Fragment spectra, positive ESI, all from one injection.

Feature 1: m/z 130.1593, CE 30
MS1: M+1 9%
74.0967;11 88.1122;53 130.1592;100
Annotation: The ion is C8H20N+. Confidence 1.00. Eluted at 8.1 min.
Assigned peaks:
- 130.1592 precursor
- 88.1122 C5H14N+ (loss of C3H6)
- 74.0967 C4H12N+ (loss of C4H8)

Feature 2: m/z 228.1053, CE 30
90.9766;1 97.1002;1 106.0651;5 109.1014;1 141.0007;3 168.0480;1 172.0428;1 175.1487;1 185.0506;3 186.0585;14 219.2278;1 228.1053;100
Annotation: Neutral losses: C3H6 to 186.0585. Tentative formulas, best first: C11H18NO2S+ (score 0.72, explains 73%). The first would be C11H17NO2S as [M+H]+. Under C11H18NO2S+: main product ions: 186.0585 C8H12NO2S+, 172.0428 C7H10NO2S+, 168.0480 C8H10NOS+, 141.0007 C6H5O2S+, 109.1014 C8H13+, 106.0651 C7H8N+. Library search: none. Eluted at 8.1 min.

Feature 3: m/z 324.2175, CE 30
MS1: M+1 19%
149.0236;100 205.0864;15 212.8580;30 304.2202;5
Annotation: The ion is C18H30NO4+. Class: Benzene and substituted derivatives. A better scan would help confirm this. Confidence 0.98. Eluted at 8.2 min.
Assigned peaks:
- 149.0236 C8H5O3+

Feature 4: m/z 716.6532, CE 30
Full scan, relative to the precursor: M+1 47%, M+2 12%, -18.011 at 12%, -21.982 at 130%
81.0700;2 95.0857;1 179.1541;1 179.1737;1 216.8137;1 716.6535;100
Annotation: Tentatively the lipid Cer 44:1;O3 (C44H87NO4, [M+Na]+). This ion alone may not settle the call. Confidence 0.67. Eluted at 8.2 min.
Assigned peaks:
- 716.6535 precursor
- 95.0857 C7H11+
- 81.0700 C6H9+

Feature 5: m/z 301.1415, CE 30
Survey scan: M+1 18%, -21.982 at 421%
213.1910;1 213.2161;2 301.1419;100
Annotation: Tentative composition C16H22NaO4+. A better scan would help confirm this. Eluted at 8.2 min.

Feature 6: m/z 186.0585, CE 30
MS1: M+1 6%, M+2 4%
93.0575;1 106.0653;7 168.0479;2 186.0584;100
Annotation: Tentative composition C8H12NO2S+. This spectrum alone may not be enough to confirm it. Confidence 0.81. Eluted at 8.2 min.
Assigned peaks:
- 186.0584 precursor
- 168.0479 C8H10NOS+ (loss of H2O)
- 106.0653 C7H8N+ (loss of CH4O2S)
- 93.0575 C6H7N+•

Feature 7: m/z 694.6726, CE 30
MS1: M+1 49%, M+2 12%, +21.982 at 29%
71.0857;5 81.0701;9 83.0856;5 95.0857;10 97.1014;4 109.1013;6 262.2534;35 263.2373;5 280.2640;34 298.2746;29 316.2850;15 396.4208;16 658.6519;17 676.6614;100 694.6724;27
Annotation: Likely the lipid Cer 44:1;O3 (C44H87NO4, [M+H]+). Confidence 0.71. Eluted at 8.2 min.
Assigned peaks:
- 694.6724 precursor
- 676.6614 C44H86NO3+ (loss of H2O)
- 658.6519 C44H84NO2+ (loss of 2 H2O)
- 396.4208 C26H54NO+
- 316.2850 C18H38NO3+
- 298.2746 C18H36NO2+
- 280.2640 C18H34NO+
- 263.2373 C18H31O+
- 262.2534 C18H32N+
- 109.1013 C8H13+
- 97.1014 C7H13+
- 95.0857 C7H11+
- 83.0856 C6H11+
- 81.0701 C6H9+
- 71.0857 C5H11+

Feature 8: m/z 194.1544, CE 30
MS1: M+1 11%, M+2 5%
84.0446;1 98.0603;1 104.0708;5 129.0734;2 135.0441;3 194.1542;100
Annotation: Tentative composition C12H20NO+. This spectrum alone may not be enough to confirm it. Eluted at 8.2 min.

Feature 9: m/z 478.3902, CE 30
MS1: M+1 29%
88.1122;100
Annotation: Tentative composition C29H52NO4+. Confidence 0.88. Eluted at 8.2 min.
Assigned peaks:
- 88.1122 C5H14N+

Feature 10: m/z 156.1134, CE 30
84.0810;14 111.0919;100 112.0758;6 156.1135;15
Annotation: Likely formula C7H13N3O ([M+H]+, ion C7H14N3O+). Class: Carboxylic acids and derivatives. Confidence 0.71. Eluted at 8.2 min.
Assigned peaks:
- 156.1135 precursor
- 112.0758 C6H10NO+ (loss of CH4N2)
- 111.0919 C6H11N2+ (loss of CH3NO)
- 84.0810 C5H10N+ (loss of C2H4N2O)

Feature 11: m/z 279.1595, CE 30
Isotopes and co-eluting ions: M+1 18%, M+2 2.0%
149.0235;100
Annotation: Tentatively Dibutyl phthalate, CCCCOC(=O)c1ccccc1C(=O)OCCCC or a related isomer (C16H22O4, [M+H]+). Class: Benzene and substituted derivatives. Confidence 0.52. Eluted at 8.2 min.
Assigned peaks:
- 149.0235 C8H5O3+
Possible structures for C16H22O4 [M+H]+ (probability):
- Dibutyl phthalate, CCCCOC(=O)c1ccccc1C(=O)OCCCC 47%
- Diisobutyl phthalate, CC(C)COC(=O)c1ccccc1C(=O)OCC(C)C 6%
- Octyl hydrogen phthalate, CCCCCCCCOC(=O)c1ccccc1C(=O)O 5%
- none of these 42%

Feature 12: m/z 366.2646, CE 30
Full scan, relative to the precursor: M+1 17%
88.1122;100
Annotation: Tentative composition C21H36NO4+. Confidence 0.74. Eluted at 8.3 min.
Assigned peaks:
- 88.1122 C5H14N+

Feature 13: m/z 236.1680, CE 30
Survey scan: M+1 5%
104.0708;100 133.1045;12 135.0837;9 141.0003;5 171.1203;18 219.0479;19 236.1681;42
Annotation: Tentative formulas, best first: C11H26NO2S+ (score 0.83, explains 75%). The first would be C11H25NO2S as [M+H]+. Under C11H26NO2S+: assigned ions: 171.1203 C10H19S+, 135.0837 C6H15OS+, 133.1045 C7H17S+, 104.0708 C4H10NO2+. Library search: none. Eluted at 8.3 min.

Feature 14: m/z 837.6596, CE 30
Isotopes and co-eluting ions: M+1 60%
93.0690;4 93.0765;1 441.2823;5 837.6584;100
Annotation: [M+Na]+ of C51H90O7; probably Sitoindoside I, CCCCCCCCCCCCCCCC(=O)OCC1OC(OC2CCC3(C)C(=CCC4C3CCC3(C)C(C(C)CCC(CC)C(C)C)CCC43)C2)C(O)C(O)C1O or a near isomer. Eluted at 8.3 min.

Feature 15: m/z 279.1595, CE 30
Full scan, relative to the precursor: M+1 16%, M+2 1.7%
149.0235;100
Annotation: Tentatively Dibutyl phthalate, CCCCOC(=O)c1ccccc1C(=O)OCCCC or a related isomer (C16H22O4, [M+H]+). Confidence 0.61. Eluted at 8.3 min.
Assigned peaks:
- 149.0235 C8H5O3+
Possible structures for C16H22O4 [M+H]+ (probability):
- Dibutyl phthalate, CCCCOC(=O)c1ccccc1C(=O)OCCCC 47%
- Diisobutyl phthalate, CC(C)COC(=O)c1ccccc1C(=O)OCC(C)C 6%
- Octyl hydrogen phthalate, CCCCCCCCOC(=O)c1ccccc1C(=O)O 5%
- Butyl isobutyl phthalate, CCCCOC(=O)c1ccccc1C(=O)OCC(C)C 3%
- none of these 39%

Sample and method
Sample origin: Arabidopsis thaliana
Instrument: Thermo Q Exactive HF hybrid Orbitrap
Method: lipidomics, CSH C18, positive mode
Material: plant tissue
Title: Arabidopsis Nit1 knockout metabolomics
